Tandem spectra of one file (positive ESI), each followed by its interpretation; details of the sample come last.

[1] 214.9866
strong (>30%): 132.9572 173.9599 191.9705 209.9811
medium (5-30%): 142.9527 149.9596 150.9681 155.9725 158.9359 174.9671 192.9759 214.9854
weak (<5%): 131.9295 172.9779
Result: Reads as inorganic or metal-containing ion. RT = 844 s

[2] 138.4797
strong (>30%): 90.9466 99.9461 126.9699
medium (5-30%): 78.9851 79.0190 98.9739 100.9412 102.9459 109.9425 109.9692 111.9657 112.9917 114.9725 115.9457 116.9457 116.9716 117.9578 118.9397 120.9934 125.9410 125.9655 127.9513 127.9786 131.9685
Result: Reads as inorganic or metal-containing ion. This scan alone may not settle the call. RT = 849 s

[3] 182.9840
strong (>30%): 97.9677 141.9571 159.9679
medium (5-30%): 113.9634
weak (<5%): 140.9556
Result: Reads as inorganic or metal-containing ion. RT = 849 s

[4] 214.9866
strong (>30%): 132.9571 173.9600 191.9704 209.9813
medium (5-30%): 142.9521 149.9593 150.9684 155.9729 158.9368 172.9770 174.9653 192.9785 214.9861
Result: Reads as inorganic or metal-containing ion. RT = 845 s

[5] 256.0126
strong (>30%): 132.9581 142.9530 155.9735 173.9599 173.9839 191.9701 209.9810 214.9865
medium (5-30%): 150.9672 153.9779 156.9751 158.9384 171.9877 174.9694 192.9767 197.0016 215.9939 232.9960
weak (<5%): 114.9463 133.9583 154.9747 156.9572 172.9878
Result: Reads as inorganic or metal-containing ion. RT = 843 s

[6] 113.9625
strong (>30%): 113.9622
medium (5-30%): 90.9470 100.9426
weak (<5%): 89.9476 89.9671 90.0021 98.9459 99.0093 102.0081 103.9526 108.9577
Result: Reads as inorganic or metal-containing ion. RT = 844 s

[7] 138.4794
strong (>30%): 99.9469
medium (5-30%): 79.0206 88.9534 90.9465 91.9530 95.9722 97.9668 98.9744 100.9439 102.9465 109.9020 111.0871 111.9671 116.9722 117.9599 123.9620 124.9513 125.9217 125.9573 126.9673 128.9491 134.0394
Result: Reads as inorganic or metal-containing ion. This scan alone may not settle the call. RT = 844 s

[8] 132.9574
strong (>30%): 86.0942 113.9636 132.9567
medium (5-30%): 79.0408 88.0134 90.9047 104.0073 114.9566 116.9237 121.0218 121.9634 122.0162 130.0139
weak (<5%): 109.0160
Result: Reads as inorganic or metal-containing ion. RT = 845 s

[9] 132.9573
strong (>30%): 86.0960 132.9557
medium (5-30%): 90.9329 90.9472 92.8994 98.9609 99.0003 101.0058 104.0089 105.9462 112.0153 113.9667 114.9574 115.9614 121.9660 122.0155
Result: Probably not a sample metabolite as such: iron adduct ion, FeC2H5O3+. This scan alone may not settle the call. RT = 846 s

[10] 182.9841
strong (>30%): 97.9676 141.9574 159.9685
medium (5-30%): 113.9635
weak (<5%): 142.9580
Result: Reads as inorganic or metal-containing ion. RT = 847 s

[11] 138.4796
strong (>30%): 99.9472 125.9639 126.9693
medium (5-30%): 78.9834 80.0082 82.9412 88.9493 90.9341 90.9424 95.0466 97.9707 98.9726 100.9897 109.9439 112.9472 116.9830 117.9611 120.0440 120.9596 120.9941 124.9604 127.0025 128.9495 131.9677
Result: Reads as inorganic or metal-containing ion. This scan alone may not settle the call. RT = 848 s

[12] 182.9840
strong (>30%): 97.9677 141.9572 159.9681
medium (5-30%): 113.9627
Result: Reads as inorganic or metal-containing ion. RT = 848 s

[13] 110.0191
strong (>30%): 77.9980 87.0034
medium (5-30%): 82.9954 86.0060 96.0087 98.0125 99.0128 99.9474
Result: Probably not a sample metabolite as such: magnesium adduct ion, MgC2H7O2Na+. RT = 843 s

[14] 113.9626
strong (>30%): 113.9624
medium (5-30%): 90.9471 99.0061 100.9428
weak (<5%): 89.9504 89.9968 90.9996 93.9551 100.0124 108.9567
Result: Reads as inorganic or metal-containing ion. RT = 846 s

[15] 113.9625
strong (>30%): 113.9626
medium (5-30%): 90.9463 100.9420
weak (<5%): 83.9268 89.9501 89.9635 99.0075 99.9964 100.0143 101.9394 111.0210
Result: Reads as inorganic or metal-containing ion. RT = 843 s

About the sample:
Organism: Mus musculus
MS platform: maXis
Health: autism spectrum disorder model
Study: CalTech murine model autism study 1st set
